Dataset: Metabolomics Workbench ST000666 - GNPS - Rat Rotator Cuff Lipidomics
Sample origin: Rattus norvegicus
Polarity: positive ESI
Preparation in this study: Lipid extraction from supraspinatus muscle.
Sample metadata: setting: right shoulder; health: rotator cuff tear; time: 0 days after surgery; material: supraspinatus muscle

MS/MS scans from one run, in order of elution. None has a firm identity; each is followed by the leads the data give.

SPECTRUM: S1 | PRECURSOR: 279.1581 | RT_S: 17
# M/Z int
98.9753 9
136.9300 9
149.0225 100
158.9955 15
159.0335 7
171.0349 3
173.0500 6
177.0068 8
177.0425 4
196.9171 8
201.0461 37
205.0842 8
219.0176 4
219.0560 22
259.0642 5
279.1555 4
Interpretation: Reads as calcium adduct ion (CaC10H27N2O4+).

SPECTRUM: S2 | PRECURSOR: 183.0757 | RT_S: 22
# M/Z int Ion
67.0566 4
92.0507 4
137.0706 67 C7H9N2O+ (CH2O2 lost)
138.0556 9 C7H8NO2+ (CH3NO lost)
162.1121 100
165.0661 44 C8H9N2O2+ (H2O lost)
166.0487 7 C8H8NO3+ (NH3 lost)
183.0772 34 C8H11N2O3+ (precursor)
Interpretation: Ion formula probably C8H11N2O3+.

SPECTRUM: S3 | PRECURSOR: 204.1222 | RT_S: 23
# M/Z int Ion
57.0360 2
59.0641 1
60.0825 6
80.9481 3
85.0292 40 C4H5O2+
102.9667 2
144.1018 8 C7H14NO2+ (C2H4O2 lost)
145.0492 11 C6H9O4+ (C3H9N lost)
151.0774 1
162.9501 2
180.1008 1
187.0929 2
197.0428 5
197.0775 2
197.0930 3
197.1265 4
197.1623 2
204.1222 100 C9H18NO4+ (precursor)
Interpretation: Ion formula probably C9H18NO4+. The call may need more than this one scan.

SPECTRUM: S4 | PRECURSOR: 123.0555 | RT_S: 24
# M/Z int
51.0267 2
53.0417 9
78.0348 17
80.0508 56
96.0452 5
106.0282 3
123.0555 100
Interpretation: Ion formula probably C6H7N2O+. The call may need more than this one scan.

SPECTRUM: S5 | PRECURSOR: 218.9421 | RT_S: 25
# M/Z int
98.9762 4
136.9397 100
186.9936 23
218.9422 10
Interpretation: Likely inorganic or metal-containing ion.

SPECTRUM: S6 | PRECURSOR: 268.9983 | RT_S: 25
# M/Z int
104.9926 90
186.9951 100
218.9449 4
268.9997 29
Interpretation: Reads as salt cluster ion (C6H9O6Na4+).

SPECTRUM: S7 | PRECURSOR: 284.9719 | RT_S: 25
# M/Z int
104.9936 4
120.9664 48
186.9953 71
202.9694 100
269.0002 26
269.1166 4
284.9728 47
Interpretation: Reads as salt cluster ion (C6H9O6Na3K+).

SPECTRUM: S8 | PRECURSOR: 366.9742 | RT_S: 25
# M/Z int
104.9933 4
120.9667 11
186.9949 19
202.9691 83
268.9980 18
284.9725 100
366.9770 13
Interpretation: Likely inorganic or metal-containing ion.

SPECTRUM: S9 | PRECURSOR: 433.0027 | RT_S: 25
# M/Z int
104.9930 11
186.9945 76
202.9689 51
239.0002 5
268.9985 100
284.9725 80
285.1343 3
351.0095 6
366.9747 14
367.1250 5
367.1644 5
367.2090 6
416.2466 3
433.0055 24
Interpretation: Formula candidates: C10H15N2O13P2+, score 0.12. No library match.

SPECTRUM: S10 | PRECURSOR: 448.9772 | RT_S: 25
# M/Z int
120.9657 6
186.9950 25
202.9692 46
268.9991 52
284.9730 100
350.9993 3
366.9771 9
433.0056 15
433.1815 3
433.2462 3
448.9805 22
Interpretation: Likely inorganic or metal-containing ion.

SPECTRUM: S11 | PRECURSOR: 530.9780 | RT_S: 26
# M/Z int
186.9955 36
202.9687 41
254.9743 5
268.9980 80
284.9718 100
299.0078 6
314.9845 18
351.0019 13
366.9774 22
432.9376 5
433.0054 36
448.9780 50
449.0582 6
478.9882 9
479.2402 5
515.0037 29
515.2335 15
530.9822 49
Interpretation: Likely inorganic or metal-containing ion.

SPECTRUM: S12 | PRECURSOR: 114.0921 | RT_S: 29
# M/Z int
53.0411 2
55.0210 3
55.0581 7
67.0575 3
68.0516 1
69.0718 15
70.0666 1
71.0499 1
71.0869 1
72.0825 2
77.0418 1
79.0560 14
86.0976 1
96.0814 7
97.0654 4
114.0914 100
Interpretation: Ion formula probably C6H12NO+. The call may need more than this one scan.

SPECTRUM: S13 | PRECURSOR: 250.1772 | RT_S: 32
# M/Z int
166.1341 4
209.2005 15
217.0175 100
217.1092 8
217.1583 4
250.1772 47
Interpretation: The ion is C13H25NNaO2+. This ion alone may not settle the call. Some main peaks are unassigned, so the spectrum may be mixed.

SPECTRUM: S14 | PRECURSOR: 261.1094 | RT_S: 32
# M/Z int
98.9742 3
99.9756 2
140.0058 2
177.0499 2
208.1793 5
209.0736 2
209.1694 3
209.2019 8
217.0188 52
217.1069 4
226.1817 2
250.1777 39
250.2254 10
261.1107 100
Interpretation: The ion is C13H18NaO4+. This ion alone may not settle the call.

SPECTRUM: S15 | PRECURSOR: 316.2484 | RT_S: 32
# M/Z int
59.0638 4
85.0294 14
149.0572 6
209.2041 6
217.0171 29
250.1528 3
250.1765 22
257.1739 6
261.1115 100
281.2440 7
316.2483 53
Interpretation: Ion formula probably C17H34NO4+. Some main peaks are unassigned, so the spectrum may be mixed.

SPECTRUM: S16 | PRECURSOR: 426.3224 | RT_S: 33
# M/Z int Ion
301.1085 4
316.2511 4
319.1189 11
324.1248 4
328.1814 3
342.1337 4
343.1182 7
343.1537 3
344.2112 13
347.2229 3
347.2601 4
355.2614 13 C24H35O2+ (H9NO3 lost)
361.1660 3
365.1064 3
373.2733 8 C24H37O3+ (2 H2O + NH3 lost)
384.1797 6
384.2753 100 C21H38NO5+ (C3H6 lost)
426.3225 14 C24H44NO5+ (precursor)
Interpretation: Ion formula probably C24H44NO5+. Class: Steroids and steroid derivatives.

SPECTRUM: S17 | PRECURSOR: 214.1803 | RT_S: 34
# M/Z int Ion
55.0568 10
67.0614 6
69.0714 7
81.0704 9 C6H9+
85.0350 6
95.0893 6
100.1130 9 C6H14N+
137.0944 5
154.1229 100 C9H16NO+ (C3H8O lost)
155.0851 12
155.1039 15
161.1336 17
179.1441 11
196.1734 9
197.0624 6
197.1290 24
197.1506 7
214.1812 33 C12H24NO2+ (precursor)
Interpretation: Ion formula probably C12H24NO2+. The call may need more than this one scan.

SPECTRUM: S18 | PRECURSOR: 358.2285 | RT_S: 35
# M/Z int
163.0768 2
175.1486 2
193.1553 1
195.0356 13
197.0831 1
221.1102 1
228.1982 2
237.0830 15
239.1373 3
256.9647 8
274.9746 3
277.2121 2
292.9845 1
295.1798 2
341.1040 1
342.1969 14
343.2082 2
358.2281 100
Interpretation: Ion formula probably C24H28N3+.

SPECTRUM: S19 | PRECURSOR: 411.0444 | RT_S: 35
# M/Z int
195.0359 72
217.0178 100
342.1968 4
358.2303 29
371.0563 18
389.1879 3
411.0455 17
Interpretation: Formula candidates: C12H16N2O12P+, score 0.10. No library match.

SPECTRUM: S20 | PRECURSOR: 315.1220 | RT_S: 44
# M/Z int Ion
59.0630 4
97.0652 3
105.0342 6 C7H5O+ benzoyl
105.0458 3
149.0587 100 C9H9O2+ (*CCOC(=O)c1ccccc1)
170.0718 4
187.1138 4
Interpretation: [M+H]+ of C18H18O5, probably Diethylene glycol dibenzoate, O=C(OCCOCCOC(=O)c1ccccc1)c1ccccc1. Class: Benzene and substituted derivatives.
Chance of each structure for C18H18O5 [M+H]+: Diethylene glycol dibenzoate, O=C(OCCOCCOC(=O)c1ccccc1)c1ccccc1: 0.87; something else: 0.13

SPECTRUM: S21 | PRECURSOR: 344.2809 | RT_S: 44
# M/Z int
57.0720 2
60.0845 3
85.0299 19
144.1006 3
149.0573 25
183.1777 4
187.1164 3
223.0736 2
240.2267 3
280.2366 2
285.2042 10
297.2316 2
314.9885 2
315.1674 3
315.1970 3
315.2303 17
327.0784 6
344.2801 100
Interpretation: The ion is C19H38NO4+.

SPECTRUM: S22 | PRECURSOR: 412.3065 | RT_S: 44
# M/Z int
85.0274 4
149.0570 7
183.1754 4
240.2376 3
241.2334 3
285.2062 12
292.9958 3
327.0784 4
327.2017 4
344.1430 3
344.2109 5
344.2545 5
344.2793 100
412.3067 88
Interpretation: Formula candidates: C23H42NO5+, score 0.55. Under C23H42NO5+: fragments: 344.2793 C19H38NO4+, 285.2062 C16H29O4+. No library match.

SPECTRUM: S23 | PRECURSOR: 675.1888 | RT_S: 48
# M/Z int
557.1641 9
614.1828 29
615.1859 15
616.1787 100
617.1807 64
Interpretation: Formula candidates: C30H36NaO16+, score 0.33. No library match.

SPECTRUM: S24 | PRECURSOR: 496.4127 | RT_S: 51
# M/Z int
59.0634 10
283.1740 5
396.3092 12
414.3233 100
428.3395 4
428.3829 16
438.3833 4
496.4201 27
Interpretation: Formula candidates: C28H54N3O4+, score 0.52. Top candidate: [M+H]+ of C28H53N3O4. Under C28H54N3O4+: fragment formulas: 428.3829 C24H50N3O3+, 396.3092 C23H42NO4+. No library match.

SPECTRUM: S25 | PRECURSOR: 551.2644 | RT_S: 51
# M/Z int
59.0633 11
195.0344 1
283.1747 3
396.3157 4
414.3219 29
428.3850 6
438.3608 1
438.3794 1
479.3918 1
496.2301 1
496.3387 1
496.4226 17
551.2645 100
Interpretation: Ion formula probably C24H45N2O8P2+. This ion alone may not settle the call.
